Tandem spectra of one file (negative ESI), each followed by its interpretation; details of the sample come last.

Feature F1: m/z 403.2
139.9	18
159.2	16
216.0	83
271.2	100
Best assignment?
Tentatively DOTA, O=C(O)CN1CCN(CC(=O)O)CCN(CC(=O)O)CCN(CC(=O)O)CC1 (C16H28N4O8, [M-H]-).

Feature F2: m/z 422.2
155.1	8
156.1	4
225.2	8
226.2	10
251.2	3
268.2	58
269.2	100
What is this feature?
Ion formula C21H32N3O6-; adduct and structure open.

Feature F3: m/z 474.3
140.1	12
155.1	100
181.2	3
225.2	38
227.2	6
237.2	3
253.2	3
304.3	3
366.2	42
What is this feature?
Ion formula C26H40N3O5-; adduct and structure open.

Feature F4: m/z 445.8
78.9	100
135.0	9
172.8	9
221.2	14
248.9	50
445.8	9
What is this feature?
[M-H]- of C13H8Br3NO2: Tribromsalan, O=C(Nc1ccc(Br)cc1)c1cc(Br)cc(Br)c1O.

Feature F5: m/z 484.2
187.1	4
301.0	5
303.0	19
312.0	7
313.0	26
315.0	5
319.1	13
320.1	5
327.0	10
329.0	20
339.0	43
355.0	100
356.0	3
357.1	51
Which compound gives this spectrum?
Tentatively Canertinib, C=CC(=O)Nc1cc2c(Nc3ccc(F)c(Cl)c3)ncnc2cc1OCCCN1CCOCC1 (C24H25ClFN5O3, [M-H]-). Class: Diazanaphthalenes.
Candidates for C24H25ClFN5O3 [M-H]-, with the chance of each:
  0.64 Canertinib, C=CC(=O)Nc1cc2c(Nc3ccc(F)c(Cl)c3)ncnc2cc1OCCCN1CCOCC1
  0.36 not listed

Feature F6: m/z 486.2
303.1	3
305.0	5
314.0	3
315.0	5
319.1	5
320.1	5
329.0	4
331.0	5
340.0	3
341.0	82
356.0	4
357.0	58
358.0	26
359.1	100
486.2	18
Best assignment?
Tentative composition C24H24ClFN5O3-. What was isolated is the M+2 isotope of that ion.
